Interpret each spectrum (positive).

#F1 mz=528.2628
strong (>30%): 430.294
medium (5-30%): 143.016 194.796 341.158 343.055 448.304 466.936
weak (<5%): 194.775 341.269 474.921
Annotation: Best ion formula, uncertain: C26H42NO8S+. Elutes at 8.0 min.
Fragment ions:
  448.304 C26H42NO5+ loss of SO3
  430.294 C26H40NO4+ loss of H2O4S
  341.269 C20H37O4+ loss of C6H5NO4S
  341.158 C17H25O7+ loss of C9H17NOS
  143.016 C6H7O2S+

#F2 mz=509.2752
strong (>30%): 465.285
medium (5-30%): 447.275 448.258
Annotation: Ion C28H37N4O5+, likely [M+H]+ of C28H36N4O5; structure open. Elutes at 9.0 min.
Fragment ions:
  465.285 C27H37N4O3+ loss of CO2
  448.258 C27H34N3O3+ loss of CH3NO2
  447.275 C27H35N4O2+ loss of CH2O3

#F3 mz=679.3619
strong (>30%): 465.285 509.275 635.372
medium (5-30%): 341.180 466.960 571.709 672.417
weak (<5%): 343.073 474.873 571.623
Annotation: Best ion formula, uncertain: C36H51N6O5S+. Elutes at 9.0 min.
Fragment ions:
  635.372 C35H51N6O3S+ loss of CO2
  509.275 C28H37N4O5+ loss of C8H14N2S

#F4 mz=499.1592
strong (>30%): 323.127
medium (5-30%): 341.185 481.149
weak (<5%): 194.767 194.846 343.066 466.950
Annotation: Best ion formula, uncertain: C26H27O10+. Elutes at 9.0 min.
Fragment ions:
  481.149 C26H25O9+ loss of H2O
  323.127 C20H19O4+ loss of C6H8O6

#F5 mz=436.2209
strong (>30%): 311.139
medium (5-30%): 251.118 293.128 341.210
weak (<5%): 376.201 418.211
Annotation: Best ion formula, uncertain: C25H30N3O4+. Elutes at 9.1 min.
Fragment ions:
  418.211 C25H28N3O3+ loss of H2O
  341.210 C22H29O3+ loss of C3HN3O
  311.139 C18H19N2O3+ loss of C7H11NO
  293.128 C18H17N2O2+ loss of C7H13NO2
  251.118 C16H15N2O+ loss of C9H15NO3

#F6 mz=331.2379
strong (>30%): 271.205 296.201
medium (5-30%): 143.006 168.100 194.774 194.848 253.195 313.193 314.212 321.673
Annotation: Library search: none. Formula candidates: C20H31N2O2+ 0.95. Top candidate: [M+H]+ of C20H30N2O2. Under C20H31N2O2+: assigned ions: 314.212 C20H28NO2+, 296.201 C20H26NO+, 271.205 C19H27O+, 253.195 C19H25+. Mass differences fit NH3 to 314.212, H2O + NH3 to 296.201. Elutes at 9.2 min.

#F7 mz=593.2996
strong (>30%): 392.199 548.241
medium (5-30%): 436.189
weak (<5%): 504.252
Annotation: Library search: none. Formula candidates: C29H45N4O7S+ 0.27. Mass differences fit C2H7N to 548.241. Elutes at 9.3 min.

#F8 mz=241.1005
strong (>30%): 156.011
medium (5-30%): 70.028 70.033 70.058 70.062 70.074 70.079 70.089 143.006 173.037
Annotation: Composition C19H13+; not identified further. May be an in-source fragment. Much of the strong signal is not assigned to this ion. Elutes at 9.4 min.

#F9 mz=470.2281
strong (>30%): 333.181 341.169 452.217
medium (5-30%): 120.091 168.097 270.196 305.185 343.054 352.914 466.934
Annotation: Best ion formula, uncertain: C25H32N3O6+. Elutes at 9.6 min.
Candidates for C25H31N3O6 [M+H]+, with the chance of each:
  COc1cc2c(cc1OC)CN(C(=O)NC(CC(C)C)C(=O)Nc1ccc3c(c1)OCO3)CC2, p=18%
  CCC(C)C(NC(=O)N1CCc2cc(OC)c(OC)cc2C1)C(=O)Nc1ccc2c(c1)OCO2, p=11%
  none of these, p=71%
Fragment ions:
  452.217 C25H30N3O5+ loss of H2O
  341.169 C16H25N2O6+ loss of C9H7N
  333.181 C18H25N2O4+ loss of C7H7NO2
  305.185 C17H25N2O3+ loss of C8H7NO3
  270.196 C17H24N3+
  168.097 C4H14N3O4+

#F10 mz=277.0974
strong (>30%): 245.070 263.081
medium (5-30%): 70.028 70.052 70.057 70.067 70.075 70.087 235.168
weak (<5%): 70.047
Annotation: Best ion formula, uncertain: C17H13N2O2+. Elutes at 10.0 min.
Candidates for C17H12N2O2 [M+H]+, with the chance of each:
  2-[methoxy-(4-phenoxyphenyl)methylidene]propanedinitrile, COC(=C(C#N)C#N)c1ccc(Oc2ccccc2)cc1, p=38%
  none of these, p=62%
Fragment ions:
  263.081 C16H11N2O2+ loss of CH2
  245.070 C16H9N2O+ loss of CH4O
  70.028 C3H4NO+

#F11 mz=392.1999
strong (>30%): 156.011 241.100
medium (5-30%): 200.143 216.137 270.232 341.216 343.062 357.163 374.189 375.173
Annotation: Tentatively CC(C)CN(CC(O)C(N)Cc1ccccc1)S(=O)(=O)c1ccc(N)cc1 or a related isomer (C20H29N3O3S, [M+H]+). Likely class: Benzene and substituted derivatives. Elutes at 10.4 min.
Candidates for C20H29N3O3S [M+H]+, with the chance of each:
  CC(C)CN(CC(O)C(N)Cc1ccccc1)S(=O)(=O)c1ccc(N)cc1, p=40%
  none of these, p=60%
Fragment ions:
  375.173 C20H27N2O3S+ loss of NH3
  374.189 C20H28N3O2S+ loss of H2O
  357.163 C20H25N2O2S+ loss of H2O + NH3
  241.100 C11H17N2O2S+ loss of C9H13NO
  216.137 C14H18NO+ loss of C6H12N2O2S
  200.143 C14H18N+ loss of C6H12N2O3S
  156.011 C6H6NO2S+

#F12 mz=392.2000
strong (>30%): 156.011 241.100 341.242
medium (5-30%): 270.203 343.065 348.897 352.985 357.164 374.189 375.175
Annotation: Best ion formula, uncertain: C20H30N3O3S+. Likely class: Benzene and substituted derivatives. Elutes at 11.3 min.
Candidates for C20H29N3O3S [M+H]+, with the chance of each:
  CC(C)CN(CC(O)C(N)Cc1ccccc1)S(=O)(=O)c1ccc(N)cc1, p=37%
  CC(C)CN(CCC(N)Cc1ccc(O)cc1)S(=O)(=O)c1ccc(N)cc1 (in silico), p=4%
  none of these, p=59%
Fragment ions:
  374.189 C20H28N3O2S+ loss of H2O
  241.100 C11H17N2O2S+ loss of C9H13NO
  156.011 C6H6NO2S+

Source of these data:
Organism: Homo sapiens
Acquired on: LTQ Orbitrap
Study design: Postprandial urine metabolomics in a randomized, single-blinded, two-arm trial of bilberry (Vaccinium myrtillus) and blueberry (Vaccinium corymbosum) supplements. Urine was collected at baseline and several times after intake to follow metabolite kinetics. The data were used to test feature-based molecular networking with nutrition-specific spectral libraries.
Run details: method: positive ionization, DDA, LTQ Orbitrap; material: urine; time: 48 h; treatment: blueberry (Vaccinium corymbosum) supplement
Title: FBMN Bilberry Blueberry Intervention Human Trial Urine
